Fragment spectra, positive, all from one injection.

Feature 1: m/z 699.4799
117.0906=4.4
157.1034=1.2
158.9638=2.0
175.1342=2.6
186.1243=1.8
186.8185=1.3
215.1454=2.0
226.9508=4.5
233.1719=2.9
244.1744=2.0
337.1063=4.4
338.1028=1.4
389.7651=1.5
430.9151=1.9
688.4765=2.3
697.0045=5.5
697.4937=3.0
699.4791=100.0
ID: Tentative composition C40H68NaO8+. Another ion of the same compound would help confirm this. RT = 477 s

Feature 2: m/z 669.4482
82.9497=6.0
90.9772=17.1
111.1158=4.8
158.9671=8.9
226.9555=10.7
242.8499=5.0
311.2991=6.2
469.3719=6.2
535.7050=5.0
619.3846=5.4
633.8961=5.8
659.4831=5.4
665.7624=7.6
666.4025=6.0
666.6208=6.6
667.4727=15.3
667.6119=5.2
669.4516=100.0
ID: Fragments with one fitting formula: 111.1158 C8H15+. Formula: undetermined. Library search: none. RT = 474 s

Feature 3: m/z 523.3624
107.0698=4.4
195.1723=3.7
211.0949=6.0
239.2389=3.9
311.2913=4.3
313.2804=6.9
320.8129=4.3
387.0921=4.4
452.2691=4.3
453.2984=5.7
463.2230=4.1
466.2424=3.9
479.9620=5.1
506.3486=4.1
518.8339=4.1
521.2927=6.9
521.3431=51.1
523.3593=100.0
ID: Tentative composition C30H51O7+. This scan alone may not settle the call. RT = 461 s

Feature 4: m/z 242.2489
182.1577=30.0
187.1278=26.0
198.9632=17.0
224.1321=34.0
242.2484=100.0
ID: Tentative composition C15H32NO+. This scan alone may not settle the call. RT = 448 s

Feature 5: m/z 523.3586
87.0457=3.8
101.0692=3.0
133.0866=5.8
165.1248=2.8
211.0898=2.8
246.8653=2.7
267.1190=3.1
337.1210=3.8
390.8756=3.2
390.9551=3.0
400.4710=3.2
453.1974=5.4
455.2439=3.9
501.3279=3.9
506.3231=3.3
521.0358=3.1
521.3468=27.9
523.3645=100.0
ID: Fragments with one fitting formula: 133.0866 C6H13O3+. Formula: undetermined. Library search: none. RT = 461 s

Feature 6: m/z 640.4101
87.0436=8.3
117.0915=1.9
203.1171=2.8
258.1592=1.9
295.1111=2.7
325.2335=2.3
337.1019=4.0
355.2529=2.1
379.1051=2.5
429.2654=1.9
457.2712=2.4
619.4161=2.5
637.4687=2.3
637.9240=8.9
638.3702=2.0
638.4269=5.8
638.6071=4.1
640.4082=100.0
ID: Fragments with one fitting formula: 117.0915 C6H13O2+, 87.0436 C4H7O2+. Formula: undetermined. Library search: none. RT = 487 s

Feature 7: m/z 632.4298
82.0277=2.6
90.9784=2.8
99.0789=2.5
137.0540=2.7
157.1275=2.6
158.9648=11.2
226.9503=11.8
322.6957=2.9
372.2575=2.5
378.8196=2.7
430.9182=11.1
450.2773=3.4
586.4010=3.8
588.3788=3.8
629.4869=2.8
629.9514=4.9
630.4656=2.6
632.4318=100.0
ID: Tentative composition C33H63NO8P+. This scan alone may not settle the call. RT = 502 s

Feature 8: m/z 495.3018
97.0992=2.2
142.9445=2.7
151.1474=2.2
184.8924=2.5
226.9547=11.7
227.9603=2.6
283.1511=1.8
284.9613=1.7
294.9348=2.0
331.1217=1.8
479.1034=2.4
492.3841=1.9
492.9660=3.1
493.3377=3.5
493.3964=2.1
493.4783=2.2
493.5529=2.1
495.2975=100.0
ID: Tentative composition C29H45NaO3P+. Another ion of the same compound would help confirm this. RT = 499 s

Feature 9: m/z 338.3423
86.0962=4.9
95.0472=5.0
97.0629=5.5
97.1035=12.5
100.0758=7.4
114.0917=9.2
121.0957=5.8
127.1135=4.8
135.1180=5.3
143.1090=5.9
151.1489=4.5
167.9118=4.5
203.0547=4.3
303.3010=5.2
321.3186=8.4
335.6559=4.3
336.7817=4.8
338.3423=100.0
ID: Tentative composition C22H44NO+. RT = 501 s

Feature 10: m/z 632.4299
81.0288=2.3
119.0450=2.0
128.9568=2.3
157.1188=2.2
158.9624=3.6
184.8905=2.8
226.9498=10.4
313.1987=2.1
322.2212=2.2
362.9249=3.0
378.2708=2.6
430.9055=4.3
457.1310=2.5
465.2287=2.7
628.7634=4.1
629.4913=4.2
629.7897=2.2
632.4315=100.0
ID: Tentative composition C33H63NO8P+. This scan alone may not settle the call. RT = 502 s

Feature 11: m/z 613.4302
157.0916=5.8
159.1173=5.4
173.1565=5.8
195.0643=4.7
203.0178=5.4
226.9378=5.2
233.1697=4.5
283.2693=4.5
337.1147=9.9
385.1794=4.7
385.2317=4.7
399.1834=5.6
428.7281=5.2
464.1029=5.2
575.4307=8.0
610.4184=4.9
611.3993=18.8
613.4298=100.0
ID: Tentative composition C32H62NaO9+. Another ion of the same compound would help confirm this. RT = 457 s

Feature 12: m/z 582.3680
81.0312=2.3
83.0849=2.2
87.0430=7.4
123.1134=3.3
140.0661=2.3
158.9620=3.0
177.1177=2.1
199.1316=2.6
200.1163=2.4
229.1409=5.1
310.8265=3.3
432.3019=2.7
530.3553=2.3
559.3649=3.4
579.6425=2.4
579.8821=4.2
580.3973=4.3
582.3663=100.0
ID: Fragments with one fitting formula: 87.0430 C4H7O2+, 83.0849 C6H11+. Formula: undetermined. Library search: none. RT = 468 s

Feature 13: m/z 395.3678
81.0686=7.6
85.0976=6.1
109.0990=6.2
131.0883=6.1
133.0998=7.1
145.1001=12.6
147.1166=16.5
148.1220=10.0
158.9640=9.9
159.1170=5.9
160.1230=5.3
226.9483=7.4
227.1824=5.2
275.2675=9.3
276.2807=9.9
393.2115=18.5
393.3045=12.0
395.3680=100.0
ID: Tentative composition C29H47+. This scan alone may not settle the call. RT = 501 s

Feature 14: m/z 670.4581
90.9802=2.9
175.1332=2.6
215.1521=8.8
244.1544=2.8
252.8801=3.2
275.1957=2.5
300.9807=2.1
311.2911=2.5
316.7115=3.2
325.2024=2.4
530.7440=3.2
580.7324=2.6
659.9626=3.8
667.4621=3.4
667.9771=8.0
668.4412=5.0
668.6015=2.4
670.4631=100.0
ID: Formula: undetermined. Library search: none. RT = 465 s

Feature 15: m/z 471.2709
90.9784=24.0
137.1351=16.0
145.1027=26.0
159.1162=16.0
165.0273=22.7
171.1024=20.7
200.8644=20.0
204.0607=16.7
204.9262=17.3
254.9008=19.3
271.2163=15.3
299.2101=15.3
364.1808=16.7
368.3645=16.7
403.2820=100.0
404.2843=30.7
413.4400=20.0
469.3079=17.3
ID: Tentative composition C26H40NaO6+. RT = 439 s

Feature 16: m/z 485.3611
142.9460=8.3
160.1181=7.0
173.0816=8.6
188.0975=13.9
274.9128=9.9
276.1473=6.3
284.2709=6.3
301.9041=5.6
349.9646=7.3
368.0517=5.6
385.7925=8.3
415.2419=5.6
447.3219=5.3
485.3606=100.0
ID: Tentative composition C29H50NaO4+. Another ion of the same compound would help confirm this. RT = 467 s

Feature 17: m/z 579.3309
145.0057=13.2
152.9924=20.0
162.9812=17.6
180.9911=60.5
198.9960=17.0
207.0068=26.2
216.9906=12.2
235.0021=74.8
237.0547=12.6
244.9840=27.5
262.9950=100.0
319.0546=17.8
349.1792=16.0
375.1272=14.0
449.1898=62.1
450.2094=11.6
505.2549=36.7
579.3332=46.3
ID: Tentative composition C28H52O10P+. This scan alone may not settle the call. RT = 439 s

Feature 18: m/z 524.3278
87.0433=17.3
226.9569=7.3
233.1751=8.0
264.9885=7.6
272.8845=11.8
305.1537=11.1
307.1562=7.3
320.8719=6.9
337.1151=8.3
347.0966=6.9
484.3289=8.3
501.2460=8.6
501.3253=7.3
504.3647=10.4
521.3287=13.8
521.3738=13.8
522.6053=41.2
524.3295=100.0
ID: Fragments with one fitting formula: 87.0433 C4H7O2+. Formula: undetermined. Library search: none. RT = 446 s

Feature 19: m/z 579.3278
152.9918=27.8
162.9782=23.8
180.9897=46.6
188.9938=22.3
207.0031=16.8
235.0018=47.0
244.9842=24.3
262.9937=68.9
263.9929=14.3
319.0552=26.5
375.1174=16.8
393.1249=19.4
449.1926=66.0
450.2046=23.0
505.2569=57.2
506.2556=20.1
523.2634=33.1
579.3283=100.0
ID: Tentative composition C28H52O10P+. RT = 441 s.
Annotated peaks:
162.9782 C4H4O5P+
180.9897 C4H6O6P+
188.9938 C6H6O5P+
244.9842 C8H6O7P+
262.9937 C8H8O8P+
449.1926 C20H34O9P+
505.2569 C24H42O9P+ loss of C4H10O
523.2634 C24H44O10P+ loss of C4H8
579.3283 precursor

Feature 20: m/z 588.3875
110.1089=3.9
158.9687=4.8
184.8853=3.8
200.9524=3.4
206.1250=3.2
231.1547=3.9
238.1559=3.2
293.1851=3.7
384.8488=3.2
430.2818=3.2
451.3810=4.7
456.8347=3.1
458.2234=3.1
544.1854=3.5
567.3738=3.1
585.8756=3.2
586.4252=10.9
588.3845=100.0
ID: Formula: undetermined. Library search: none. RT = 499 s

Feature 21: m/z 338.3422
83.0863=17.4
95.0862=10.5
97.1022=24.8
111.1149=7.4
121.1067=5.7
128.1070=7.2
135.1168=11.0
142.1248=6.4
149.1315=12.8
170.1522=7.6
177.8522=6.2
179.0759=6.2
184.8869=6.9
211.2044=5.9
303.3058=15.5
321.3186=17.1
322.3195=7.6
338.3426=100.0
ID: The ion is C22H44NO+. RT = 498 s

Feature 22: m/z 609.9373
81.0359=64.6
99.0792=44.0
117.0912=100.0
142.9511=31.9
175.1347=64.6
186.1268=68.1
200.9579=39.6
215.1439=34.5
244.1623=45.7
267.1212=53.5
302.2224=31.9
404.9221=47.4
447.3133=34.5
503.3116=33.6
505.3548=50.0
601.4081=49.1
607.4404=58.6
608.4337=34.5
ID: Fragments with one fitting formula: 117.0912 C6H13O2+. Formula: undetermined. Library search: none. RT = 445 s

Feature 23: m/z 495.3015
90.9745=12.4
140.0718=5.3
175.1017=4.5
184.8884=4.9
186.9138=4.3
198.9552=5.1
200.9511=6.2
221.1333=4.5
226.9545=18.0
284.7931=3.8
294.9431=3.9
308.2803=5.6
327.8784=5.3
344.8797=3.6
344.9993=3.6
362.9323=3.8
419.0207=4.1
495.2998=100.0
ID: Tentative composition C29H45NaO3P+. Another ion of the same compound would help confirm this. RT = 501 s

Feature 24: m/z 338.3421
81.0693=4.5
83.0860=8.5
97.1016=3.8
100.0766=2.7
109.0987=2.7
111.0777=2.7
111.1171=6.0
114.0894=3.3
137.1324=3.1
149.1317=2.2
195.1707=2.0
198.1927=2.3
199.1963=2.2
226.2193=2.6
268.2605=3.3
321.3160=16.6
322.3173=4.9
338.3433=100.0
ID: The ion is C22H44NO+. This scan alone may not settle the call. RT = 500 s.
Annotated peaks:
81.0693 C6H9+
83.0860 C6H11+
97.1016 C7H13+
111.1171 C8H15+
137.1324 C10H17+
149.1317 C11H17+
321.3160 C22H41O+ loss of NH3
338.3433 precursor

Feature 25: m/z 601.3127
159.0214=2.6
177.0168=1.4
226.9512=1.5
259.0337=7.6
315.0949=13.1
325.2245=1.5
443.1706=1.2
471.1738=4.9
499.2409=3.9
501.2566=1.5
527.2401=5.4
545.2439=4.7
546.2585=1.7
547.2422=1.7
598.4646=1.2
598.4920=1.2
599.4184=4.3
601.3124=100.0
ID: Ion C28H51NaO10P+, likely [M+Na]+ of C28H51O10P; structure open. This scan alone may not settle the call. RT = 439 s.
Annotated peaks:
259.0337 C8H13NaO6P+
315.0949 C12H21NaO6P+
471.1738 C20H33NaO9P+
499.2409 C23H41NaO8P+
501.2566 C23H43NaO8P+
527.2401 C24H41NaO9P+ loss of C4H10O
601.3124 precursor

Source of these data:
Organism: Homo sapiens
MS platform: maXis
Material: feces
Dataset: Danone fermentation study
Keywords: fecal, fermentation, fermented foods
Repository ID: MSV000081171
